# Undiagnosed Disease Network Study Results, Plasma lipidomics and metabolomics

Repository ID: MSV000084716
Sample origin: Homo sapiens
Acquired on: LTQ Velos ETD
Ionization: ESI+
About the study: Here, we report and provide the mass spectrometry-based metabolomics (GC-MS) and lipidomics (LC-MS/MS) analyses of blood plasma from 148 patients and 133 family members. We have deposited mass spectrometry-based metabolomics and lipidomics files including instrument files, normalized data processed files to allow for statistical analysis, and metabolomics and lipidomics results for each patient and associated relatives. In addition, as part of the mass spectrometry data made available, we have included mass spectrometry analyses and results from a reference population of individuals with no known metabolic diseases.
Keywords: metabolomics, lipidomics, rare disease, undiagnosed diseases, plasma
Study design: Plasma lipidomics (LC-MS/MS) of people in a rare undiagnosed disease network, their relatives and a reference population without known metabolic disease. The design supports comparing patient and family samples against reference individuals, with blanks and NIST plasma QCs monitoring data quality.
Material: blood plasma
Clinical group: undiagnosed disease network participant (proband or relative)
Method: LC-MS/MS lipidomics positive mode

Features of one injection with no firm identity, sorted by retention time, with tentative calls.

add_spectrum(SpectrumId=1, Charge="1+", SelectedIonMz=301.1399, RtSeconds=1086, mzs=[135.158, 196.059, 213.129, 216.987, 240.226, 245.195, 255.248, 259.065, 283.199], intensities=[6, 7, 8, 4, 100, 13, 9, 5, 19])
Composition C16H22NaO4+; not identified further. This ion alone may not settle the call.

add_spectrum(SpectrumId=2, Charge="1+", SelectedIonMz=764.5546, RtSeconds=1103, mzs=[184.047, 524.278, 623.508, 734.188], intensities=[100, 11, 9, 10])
Best ion formula, uncertain: C44H79NO7P+. A better scan would help confirm this.

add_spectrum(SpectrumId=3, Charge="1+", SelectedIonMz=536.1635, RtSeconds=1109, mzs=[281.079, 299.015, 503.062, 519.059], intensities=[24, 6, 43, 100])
Likely siloxane background ion. A better scan would help confirm this. (p = 0.93)

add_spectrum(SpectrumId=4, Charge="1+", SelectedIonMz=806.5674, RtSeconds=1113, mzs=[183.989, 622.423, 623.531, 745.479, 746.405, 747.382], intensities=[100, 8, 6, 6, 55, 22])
Composition C46H81NO8P+; not identified further. A better scan would help confirm this.

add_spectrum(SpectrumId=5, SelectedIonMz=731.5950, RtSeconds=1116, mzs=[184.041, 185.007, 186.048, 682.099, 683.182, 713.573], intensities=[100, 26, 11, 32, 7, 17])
Best ion formula, uncertain: C41H82N2O6P+. The selected precursor is its M+2 isotope peak.

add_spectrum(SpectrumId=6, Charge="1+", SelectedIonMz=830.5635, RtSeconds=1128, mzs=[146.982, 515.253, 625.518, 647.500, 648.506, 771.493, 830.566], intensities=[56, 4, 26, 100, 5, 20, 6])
Peaks explained: 771.493 C43H73NaO8P+, 625.518 C41H69O4+, 515.253 C27H41NaO6P+, 146.982 C2H5NaO4P+. Likely formula C46H82NO8P ([M+Na]+, ion C46H82NNaO8P+). Class: Glycerophospholipids. (p = 0.78)

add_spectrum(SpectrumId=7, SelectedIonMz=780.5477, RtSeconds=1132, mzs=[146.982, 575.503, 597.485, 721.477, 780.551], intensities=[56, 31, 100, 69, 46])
Assigned ions: 721.477 C39H71NaO8P+, 575.503 C37H67O4+, 146.982 C2H5NaO4P+. Likely formula C42H80NO8P ([M+Na]+, ion C42H80NNaO8P+). (p = 0.83)

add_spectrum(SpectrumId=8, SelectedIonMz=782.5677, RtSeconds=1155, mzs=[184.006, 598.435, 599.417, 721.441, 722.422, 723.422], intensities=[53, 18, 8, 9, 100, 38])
Best ion formula, uncertain: C44H81NO8P+. A better scan would help confirm this. Some main peaks are unassigned, so the spectrum may be mixed.

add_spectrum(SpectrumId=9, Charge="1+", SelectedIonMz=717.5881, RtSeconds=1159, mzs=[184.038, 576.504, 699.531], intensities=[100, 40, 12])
Best ion formula, uncertain: C40H82N2O6P+. A better scan would help confirm this.

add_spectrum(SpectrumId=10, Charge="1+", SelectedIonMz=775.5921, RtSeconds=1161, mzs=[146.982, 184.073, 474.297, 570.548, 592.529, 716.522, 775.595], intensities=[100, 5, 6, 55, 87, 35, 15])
Best ion formula, uncertain: C42H84N2O8P+. Class: Glycerophospholipids. A better scan would help confirm this. (p = 0.79)

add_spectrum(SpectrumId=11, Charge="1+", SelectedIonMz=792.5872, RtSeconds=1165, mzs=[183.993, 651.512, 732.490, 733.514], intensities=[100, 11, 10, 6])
Best ion formula, uncertain: C46H83NO7P+. A better scan would help confirm this.

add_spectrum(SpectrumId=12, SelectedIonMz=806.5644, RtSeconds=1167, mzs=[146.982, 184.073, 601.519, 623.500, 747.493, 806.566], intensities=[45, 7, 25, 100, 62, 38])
Assigned ions: 747.493 C41H73NaO8P+, 601.519 C39H69O4+, 146.982 C2H5NaO4P+. Probably PC 36:3, C44H82NO8P, as [M+Na]+. (p = 0.84)

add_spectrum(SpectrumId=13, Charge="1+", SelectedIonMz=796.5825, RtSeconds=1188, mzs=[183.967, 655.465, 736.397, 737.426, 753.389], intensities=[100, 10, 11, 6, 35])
Best ion formula, uncertain: C45H83NO8P+. Some main peaks are unassigned, so the spectrum may be mixed.

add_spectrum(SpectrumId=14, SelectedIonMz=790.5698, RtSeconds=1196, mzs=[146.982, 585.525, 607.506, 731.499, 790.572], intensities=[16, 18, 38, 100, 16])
Main product ions: 731.499 C41H73NaO7P+, 585.525 C39H69O3+, 146.982 C2H5NaO4P+. Likely formula C44H82NO7P ([M+Na]+, ion C44H82NNaO7P+). (p = 0.77)

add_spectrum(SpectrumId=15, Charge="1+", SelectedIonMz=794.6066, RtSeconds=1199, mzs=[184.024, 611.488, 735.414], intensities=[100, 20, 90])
Best ion formula, uncertain: C46H85NO7P+. A better scan would help confirm this.
